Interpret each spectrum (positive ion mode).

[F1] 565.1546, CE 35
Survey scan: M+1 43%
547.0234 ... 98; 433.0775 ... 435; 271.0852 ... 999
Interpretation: Best ion formula, uncertain: C26H29O14+. Much of the strong signal is not assigned to this ion. RT 4058 s.

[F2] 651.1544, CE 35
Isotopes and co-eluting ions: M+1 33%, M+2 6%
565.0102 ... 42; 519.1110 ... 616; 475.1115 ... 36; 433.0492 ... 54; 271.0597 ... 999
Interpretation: Ion C29H31O17+, likely [M+H]+ of C29H30O17; structure open. RT 4071 s.
Assigned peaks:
271.0597 = C15H11O5+

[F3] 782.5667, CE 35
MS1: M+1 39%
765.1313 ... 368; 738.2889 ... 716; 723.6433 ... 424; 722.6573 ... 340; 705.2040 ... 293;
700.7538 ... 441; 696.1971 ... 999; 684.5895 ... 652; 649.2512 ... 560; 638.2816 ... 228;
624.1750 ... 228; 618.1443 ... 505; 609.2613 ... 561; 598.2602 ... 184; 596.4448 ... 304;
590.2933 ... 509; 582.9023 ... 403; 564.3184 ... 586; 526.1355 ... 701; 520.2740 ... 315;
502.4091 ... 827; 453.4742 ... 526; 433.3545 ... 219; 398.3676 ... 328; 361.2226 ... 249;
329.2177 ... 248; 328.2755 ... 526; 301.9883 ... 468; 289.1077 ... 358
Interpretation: Best ion formula, uncertain: C44H81NO8P+. This scan alone may not settle the call. Much of the strong signal is not assigned to this ion. RT 4094 s.

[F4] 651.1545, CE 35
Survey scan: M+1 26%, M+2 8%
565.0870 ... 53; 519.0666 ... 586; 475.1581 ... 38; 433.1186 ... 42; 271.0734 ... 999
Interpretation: Ranked ion formulas (unconfirmed): C23H32N4O16P+, score 0.14. RT 4104 s.

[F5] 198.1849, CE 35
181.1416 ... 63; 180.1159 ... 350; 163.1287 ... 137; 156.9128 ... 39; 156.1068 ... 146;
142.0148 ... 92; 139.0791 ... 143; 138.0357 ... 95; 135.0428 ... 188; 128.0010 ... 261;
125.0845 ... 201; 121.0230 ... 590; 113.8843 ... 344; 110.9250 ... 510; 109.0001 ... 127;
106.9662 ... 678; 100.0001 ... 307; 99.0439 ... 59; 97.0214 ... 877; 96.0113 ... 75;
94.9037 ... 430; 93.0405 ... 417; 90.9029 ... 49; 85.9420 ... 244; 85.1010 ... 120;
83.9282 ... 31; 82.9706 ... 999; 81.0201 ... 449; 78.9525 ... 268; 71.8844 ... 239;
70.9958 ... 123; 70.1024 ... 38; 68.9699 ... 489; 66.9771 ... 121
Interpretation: Best ion formula, uncertain: C12H24NO+. Much of the strong signal is not assigned to this ion. RT 4110 s.

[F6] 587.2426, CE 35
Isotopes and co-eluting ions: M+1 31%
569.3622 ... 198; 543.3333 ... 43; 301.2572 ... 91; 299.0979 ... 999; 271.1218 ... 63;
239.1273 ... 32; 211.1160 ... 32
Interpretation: Ranked ion formulas (unconfirmed): C30H39N2O8S+, score 0.09. RT 4124 s.

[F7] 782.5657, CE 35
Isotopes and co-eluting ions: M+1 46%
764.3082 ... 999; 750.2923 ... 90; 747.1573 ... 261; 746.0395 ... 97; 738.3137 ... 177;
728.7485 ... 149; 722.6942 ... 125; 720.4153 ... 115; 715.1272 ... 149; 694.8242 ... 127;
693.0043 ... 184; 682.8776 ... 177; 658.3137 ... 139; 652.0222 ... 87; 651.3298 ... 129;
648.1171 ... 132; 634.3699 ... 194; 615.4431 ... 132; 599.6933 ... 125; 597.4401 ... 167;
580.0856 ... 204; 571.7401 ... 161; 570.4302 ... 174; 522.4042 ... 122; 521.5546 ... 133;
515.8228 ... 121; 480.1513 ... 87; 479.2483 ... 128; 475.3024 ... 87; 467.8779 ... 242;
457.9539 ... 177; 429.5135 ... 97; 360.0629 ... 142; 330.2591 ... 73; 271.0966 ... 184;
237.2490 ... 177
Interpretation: Best ion formula, uncertain: C44H81NO8P+. This scan alone may not settle the call. Much of the strong signal is not assigned to this ion. RT 4127 s.

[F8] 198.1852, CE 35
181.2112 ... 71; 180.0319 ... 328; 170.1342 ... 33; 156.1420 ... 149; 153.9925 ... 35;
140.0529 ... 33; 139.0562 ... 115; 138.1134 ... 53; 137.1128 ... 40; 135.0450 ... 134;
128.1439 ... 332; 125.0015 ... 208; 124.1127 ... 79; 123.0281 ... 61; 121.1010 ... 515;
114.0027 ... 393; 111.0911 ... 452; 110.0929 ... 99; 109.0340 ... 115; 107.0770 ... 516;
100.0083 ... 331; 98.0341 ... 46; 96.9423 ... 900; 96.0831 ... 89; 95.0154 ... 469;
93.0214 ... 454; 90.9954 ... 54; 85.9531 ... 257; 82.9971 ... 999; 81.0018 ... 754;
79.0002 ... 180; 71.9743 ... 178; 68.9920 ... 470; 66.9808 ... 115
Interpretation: Best ion formula, uncertain: C12H24NO+. Much of the strong signal is not assigned to this ion. RT 4142 s.

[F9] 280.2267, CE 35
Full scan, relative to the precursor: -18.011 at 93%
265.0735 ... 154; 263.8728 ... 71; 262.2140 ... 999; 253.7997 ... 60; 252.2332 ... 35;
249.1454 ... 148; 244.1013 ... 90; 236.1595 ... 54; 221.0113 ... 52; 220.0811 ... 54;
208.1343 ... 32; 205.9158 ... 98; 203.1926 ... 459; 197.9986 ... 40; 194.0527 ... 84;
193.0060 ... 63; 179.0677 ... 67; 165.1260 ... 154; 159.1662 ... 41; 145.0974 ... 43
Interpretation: Best ion formula, uncertain: C17H30NO2+. RT 4148 s.

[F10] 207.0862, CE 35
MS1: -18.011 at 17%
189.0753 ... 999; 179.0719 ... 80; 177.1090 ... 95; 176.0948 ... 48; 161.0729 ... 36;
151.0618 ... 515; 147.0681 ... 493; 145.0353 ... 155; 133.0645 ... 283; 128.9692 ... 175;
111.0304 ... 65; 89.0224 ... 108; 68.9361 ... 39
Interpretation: Best ion formula, uncertain: C8H15O6+. Much of the strong signal is not assigned to this ion. RT 4159 s.

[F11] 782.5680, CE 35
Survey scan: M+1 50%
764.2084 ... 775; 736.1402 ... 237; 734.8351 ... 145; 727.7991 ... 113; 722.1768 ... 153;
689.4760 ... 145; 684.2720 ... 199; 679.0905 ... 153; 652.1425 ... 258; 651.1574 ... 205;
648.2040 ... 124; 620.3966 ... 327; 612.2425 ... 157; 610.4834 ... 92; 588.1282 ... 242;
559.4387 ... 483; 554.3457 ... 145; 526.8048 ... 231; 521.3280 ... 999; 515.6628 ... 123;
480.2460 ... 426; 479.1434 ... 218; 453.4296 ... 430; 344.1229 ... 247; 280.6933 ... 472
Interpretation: A weak lead: PC 36:4, C44H80NO8P, [M+H]+. Much of the strong signal is not assigned to this ion. RT 4161 s.

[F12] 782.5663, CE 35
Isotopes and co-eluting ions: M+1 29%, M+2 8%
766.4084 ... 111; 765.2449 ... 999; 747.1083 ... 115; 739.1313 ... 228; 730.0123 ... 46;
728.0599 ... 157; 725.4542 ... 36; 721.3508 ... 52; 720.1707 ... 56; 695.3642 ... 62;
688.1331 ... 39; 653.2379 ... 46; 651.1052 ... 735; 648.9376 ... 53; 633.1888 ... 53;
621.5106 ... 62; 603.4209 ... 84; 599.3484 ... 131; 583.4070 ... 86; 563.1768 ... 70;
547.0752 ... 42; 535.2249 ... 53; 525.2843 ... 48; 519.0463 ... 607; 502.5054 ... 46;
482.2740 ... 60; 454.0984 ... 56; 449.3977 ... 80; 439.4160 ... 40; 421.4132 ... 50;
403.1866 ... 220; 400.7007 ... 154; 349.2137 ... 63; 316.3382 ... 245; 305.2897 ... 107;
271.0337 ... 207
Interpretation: Best ion formula, uncertain: C42H82NNaO8P+. Much of the strong signal is not assigned to this ion. RT 4187 s.

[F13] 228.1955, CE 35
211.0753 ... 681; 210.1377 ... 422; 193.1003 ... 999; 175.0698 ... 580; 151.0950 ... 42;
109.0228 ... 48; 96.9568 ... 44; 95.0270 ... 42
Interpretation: Best ion formula, uncertain: C13H26NO2+. This scan alone may not settle the call. Much of the strong signal is not assigned to this ion. RT 4204 s.

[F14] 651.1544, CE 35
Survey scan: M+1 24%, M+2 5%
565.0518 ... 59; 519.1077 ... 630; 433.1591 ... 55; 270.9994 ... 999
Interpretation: Ranked ion formulas (unconfirmed): C23H32N4O16P+, score 0.15. RT 4206 s.

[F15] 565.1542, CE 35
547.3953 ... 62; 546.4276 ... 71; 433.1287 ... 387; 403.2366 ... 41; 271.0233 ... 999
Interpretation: Ranked ion formulas (unconfirmed): C26H29O14+, score 0.87. If right, neutral C26H28O14, [M+H]+. RT 4223 s.

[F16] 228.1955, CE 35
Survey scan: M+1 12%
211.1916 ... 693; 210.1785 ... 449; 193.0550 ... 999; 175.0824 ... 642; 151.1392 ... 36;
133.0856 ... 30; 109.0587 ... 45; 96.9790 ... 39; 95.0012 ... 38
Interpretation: Best ion formula, uncertain: C13H26NO2+. Much of the strong signal is not assigned to this ion. RT 4235 s.

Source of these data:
Listed for the study as a whole: Petroselinum crispum, blank sample
Mass spectrometer: LTQ-FT (Thermo Fisher Scientific)
Sample metadata: organism: Petroselinum crispum; cultivar: Paramount; treatment: greenhouse grown, 15N labeled
Dataset: LC-MS analysis of parsley
